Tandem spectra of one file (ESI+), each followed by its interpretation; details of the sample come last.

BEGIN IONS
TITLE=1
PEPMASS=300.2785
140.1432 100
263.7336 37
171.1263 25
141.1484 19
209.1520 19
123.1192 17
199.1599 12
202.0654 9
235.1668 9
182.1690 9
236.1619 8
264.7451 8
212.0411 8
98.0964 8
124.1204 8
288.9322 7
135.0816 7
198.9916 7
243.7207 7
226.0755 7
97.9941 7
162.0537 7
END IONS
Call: Fragments with one fitting formula: 98.0964 C6H12N+. tR 239 s.

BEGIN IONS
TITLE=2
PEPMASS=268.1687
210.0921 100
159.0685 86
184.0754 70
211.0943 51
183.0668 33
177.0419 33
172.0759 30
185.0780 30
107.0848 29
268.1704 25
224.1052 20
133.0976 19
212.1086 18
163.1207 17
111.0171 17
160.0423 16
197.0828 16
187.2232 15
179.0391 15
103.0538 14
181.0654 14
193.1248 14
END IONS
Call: Tentative formulas, best first: C18H22NO+ (score 0.82, explains 52%). If right, neutral C18H21NO, [M+H]+. Assuming C18H22NO+: main product ions: 210.0921 C14H12NO+, 184.0754 C12H10NO+, 181.0654 C13H9O+, 172.0759 C11H10NO+, 107.0848 C8H11+, 103.0538 C8H7+. tR 341 s.

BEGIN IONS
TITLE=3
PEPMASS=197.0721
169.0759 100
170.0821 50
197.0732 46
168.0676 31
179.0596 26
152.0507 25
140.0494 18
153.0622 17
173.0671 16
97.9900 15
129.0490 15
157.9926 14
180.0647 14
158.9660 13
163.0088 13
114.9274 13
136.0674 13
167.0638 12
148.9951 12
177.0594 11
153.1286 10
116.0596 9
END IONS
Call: Ion formula probably C12H9N2O+. tR 236 s.

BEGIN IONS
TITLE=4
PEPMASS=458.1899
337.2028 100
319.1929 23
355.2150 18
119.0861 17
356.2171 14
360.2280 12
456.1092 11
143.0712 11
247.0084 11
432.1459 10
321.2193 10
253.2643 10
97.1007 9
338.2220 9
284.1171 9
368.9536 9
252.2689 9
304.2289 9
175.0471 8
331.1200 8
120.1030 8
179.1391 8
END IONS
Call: Fragments with one fitting formula: 143.0712 C7H11O3+, 119.0861 C9H11+, 97.1007 C7H13+. tR 329 s.

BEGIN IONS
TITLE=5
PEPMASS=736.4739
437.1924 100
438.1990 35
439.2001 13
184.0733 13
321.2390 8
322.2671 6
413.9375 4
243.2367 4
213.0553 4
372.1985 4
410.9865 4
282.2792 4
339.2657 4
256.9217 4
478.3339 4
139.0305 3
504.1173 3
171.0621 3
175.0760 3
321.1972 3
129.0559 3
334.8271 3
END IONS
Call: Tentative formulas, best first: C35H72NNaO11P+ (score 0.10, explains 86%). tR 354 s.

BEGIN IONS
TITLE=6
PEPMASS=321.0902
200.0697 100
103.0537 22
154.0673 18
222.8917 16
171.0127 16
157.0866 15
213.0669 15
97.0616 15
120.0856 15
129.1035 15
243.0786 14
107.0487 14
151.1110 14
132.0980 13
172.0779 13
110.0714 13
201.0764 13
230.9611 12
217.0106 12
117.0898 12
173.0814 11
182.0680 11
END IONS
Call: Tentative formulas, best first: C15H17N2O4S+ (score 0.38, explains 64%). Fragments with one fitting formula: 157.0866 C8H13O3+, 103.0537 C8H7+. tR 182 s.

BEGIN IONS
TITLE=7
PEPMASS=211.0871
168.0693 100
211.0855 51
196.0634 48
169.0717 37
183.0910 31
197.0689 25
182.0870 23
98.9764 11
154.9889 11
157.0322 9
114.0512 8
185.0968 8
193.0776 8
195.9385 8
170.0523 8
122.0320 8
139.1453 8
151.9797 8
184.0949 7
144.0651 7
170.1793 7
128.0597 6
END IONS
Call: Ion formula C13H11N2O+; adduct and structure open. This scan alone may not settle the call. tR 125 s.

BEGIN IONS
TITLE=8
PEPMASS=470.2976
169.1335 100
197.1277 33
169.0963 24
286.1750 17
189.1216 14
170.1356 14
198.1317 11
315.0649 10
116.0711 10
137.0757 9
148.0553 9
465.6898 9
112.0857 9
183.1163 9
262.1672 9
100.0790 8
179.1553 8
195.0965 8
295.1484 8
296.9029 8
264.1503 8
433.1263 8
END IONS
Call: Ion formula probably C22H40N5O6+. tR 166 s.
Peak assignments: 116.0711 C5H10NO2+ | 169.0963 C8H13N2O2+ | 169.1335 C9H17N2O+ | 183.1163 C14H15+ | 195.0965 C6H15N2O5+ | 197.1277 C10H17N2O2+ | 286.1750 C13H24N3O4+

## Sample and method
Study organism: Pseudomonas aeruginosa group
Instrument: maXis
Sample metadata: material: sputum culture in artificial CF medium; setting: pH 5.5; health: cystic fibrosis
Study: WinCF pH Experiments
